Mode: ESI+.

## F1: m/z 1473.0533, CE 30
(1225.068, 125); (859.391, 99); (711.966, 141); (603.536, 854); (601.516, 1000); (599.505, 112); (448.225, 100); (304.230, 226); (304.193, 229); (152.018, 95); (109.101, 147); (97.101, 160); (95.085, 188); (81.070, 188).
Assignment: The ion is C81H152NO17P2+. Some main peaks are unassigned, so the spectrum may be mixed. RT 9.9 min.

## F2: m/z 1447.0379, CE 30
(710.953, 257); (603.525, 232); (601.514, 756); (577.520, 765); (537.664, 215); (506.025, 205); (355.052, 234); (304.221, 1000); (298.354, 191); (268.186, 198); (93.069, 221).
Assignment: Tentative composition C79H150NO17P2+. Some main peaks are unassigned, so the spectrum may be mixed. RT 9.9 min.

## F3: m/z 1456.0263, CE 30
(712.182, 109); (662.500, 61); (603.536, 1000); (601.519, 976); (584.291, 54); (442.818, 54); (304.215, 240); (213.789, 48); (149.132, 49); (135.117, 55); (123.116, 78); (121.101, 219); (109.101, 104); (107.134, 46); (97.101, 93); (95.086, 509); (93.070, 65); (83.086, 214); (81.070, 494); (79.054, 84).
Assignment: The ion is C81H149O17P2+. Some main peaks are unassigned, so the spectrum may be mixed. RT 9.9 min.

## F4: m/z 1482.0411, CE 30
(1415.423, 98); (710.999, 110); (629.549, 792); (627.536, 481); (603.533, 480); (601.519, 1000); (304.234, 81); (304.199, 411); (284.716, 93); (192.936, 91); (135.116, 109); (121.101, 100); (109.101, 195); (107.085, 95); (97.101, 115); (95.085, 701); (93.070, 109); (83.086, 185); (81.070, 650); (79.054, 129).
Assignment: Tentative composition C83H151O17P2+. Some main peaks are unassigned, so the spectrum may be mixed. RT 9.9 min.

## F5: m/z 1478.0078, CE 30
(1477.992, 176) = C81H148NaO17P2+ precursor; (912.662, 31); (877.495, 350); (875.482, 452); (603.535, 350); (601.520, 473); (304.206, 232); (274.968, 1000) = C3H10NaO9P2+; (265.253, 38); (256.958, 193) = C3H8NaO8P2+; (196.080, 34); (176.993, 51) = C3H7NaO5P+; (130.974, 32); (123.117, 39); (121.102, 48) = C9H13+; (109.101, 50) = C8H13+; (97.101, 33); (95.086, 173) = C7H11+; (83.086, 54) = C6H11+; (81.070, 167) = C6H9+.
Assignment: Tentative composition C81H148NaO17P2+. Likely class: Glycerophospholipids. (p = 0.77). RT 9.9 min.

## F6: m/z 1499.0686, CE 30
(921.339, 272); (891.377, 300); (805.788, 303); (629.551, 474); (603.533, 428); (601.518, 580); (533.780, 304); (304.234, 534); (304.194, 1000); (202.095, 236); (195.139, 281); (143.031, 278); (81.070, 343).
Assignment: Tentative composition C83H154NO17P2+. Some main peaks are unassigned, so the spectrum may be mixed. RT 10.0 min.

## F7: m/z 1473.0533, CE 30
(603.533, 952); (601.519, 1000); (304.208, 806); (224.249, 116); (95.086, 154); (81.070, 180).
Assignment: The ion is C81H152NO17P2+. Some main peaks are unassigned, so the spectrum may be mixed. RT 10.0 min.

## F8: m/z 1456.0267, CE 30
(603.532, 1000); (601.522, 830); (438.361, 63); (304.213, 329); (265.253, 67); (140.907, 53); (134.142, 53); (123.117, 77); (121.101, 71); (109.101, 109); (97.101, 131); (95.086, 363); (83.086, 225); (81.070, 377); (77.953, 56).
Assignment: The ion is C81H149O17P2+. Some main peaks are unassigned, so the spectrum may be mixed. RT 10.0 min.

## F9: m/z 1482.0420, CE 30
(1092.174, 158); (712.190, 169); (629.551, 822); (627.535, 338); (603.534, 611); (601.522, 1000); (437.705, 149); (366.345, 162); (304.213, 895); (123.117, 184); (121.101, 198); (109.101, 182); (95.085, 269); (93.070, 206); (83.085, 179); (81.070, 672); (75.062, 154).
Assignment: Tentative composition C83H151O17P2+. Some main peaks are unassigned, so the spectrum may be mixed. RT 10.0 min.

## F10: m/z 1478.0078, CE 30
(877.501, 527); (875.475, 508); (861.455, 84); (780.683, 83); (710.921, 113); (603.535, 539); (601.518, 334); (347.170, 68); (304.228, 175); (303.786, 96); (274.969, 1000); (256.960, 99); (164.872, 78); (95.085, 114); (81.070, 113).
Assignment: Tentative composition C81H148NaO17P2+. Some main peaks are unassigned, so the spectrum may be mixed. RT 10.0 min.

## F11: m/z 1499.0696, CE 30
(1094.815, 266); (629.551, 331); (627.532, 323); (603.530, 286); (601.518, 367); (342.270, 261); (313.692, 223); (304.203, 1000) = C15H31NO3P+; (113.946, 224); (95.085, 231) = C7H11+.
Assignment: Tentative composition C83H154NO17P2+. (p = 0.69). RT 10.0 min.

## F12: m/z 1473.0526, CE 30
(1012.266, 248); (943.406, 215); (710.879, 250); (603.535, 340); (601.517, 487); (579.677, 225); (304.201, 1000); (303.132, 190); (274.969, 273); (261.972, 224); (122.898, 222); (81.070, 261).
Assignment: Tentative composition C81H152NO17P2+. Some main peaks are unassigned, so the spectrum may be mixed. RT 10.0 min.

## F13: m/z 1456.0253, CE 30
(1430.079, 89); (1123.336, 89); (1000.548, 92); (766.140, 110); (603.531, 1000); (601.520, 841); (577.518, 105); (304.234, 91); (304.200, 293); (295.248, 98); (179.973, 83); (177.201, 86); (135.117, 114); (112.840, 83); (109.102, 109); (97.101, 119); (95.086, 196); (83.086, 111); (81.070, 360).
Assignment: Tentative composition C81H149O17P2+. A better scan would help confirm this. Some main peaks are unassigned, so the spectrum may be mixed. RT 10.0 min.

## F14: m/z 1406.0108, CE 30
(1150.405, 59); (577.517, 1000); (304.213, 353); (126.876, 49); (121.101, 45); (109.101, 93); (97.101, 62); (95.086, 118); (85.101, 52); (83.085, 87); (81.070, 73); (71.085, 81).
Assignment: The ion is C77H147O17P2+. Some main peaks are unassigned, so the spectrum may be mixed. RT 10.1 min.

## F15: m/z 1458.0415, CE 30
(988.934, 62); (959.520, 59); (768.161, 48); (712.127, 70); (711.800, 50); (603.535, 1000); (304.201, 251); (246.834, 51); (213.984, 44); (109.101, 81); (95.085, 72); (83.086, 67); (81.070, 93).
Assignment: Tentative composition C81H151O17P2+. Another ion of the same compound would help confirm this. Some main peaks are unassigned, so the spectrum may be mixed. RT 10.2 min.

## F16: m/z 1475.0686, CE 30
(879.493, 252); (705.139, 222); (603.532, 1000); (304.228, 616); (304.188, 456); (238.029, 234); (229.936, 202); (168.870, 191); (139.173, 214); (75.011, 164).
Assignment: Tentative composition C81H154NO17P2+. Some main peaks are unassigned, so the spectrum may be mixed. RT 10.2 min.

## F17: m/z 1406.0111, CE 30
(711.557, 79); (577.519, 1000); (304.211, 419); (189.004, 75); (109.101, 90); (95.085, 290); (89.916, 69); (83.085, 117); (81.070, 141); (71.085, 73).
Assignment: Tentative composition C77H147O17P2+. Some main peaks are unassigned, so the spectrum may be mixed. RT 10.2 min.

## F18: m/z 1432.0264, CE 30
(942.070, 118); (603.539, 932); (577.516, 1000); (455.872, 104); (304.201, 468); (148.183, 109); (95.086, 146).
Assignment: Tentative composition C79H149O17P2+. Another ion of the same compound would help confirm this. Some main peaks are unassigned, so the spectrum may be mixed. RT 10.2 min.

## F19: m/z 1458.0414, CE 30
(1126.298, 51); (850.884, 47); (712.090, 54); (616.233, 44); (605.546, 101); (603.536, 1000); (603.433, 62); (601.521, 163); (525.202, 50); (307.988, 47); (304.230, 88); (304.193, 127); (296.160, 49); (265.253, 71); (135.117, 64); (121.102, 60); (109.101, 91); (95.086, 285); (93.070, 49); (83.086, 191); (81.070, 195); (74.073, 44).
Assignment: The ion is C81H151O17P2+. Some main peaks are unassigned, so the spectrum may be mixed. RT 10.2 min.

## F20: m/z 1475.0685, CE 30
(1116.536, 216); (603.535, 905); (304.212, 1000) = C15H30NO5+; (271.251, 208); (103.073, 199); (95.086, 197) = C7H11+.
Assignment: Tentative composition C81H154NO17P2+. A better scan would help confirm this. (p = 0.70). RT 10.3 min.

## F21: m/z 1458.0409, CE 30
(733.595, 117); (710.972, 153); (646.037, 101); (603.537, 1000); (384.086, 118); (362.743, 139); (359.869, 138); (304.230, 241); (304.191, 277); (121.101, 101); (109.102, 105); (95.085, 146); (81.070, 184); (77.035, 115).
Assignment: The ion is C81H151O17P2+. A better scan would help confirm this. Some main peaks are unassigned, so the spectrum may be mixed. RT 10.3 min.

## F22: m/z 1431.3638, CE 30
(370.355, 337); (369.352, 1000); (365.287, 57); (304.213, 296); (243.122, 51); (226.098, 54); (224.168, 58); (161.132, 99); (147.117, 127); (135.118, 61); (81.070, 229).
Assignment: Low-mass fragments fit 161.132 C12H17+, 147.117 C11H15+, 81.070 C6H9+. RT 11.5 min.

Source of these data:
Sample origin: Homo sapiens
Instrument: Thermo Q Exactive HF hybrid Orbitrap
Method: reversed phase C18, positive mode
Treatment: fatty acid supplementation
Material: iPSC-derived cardiomyocytes
Genotype: HADHA mutant
Time: 12 days
Mass range: highmz
Data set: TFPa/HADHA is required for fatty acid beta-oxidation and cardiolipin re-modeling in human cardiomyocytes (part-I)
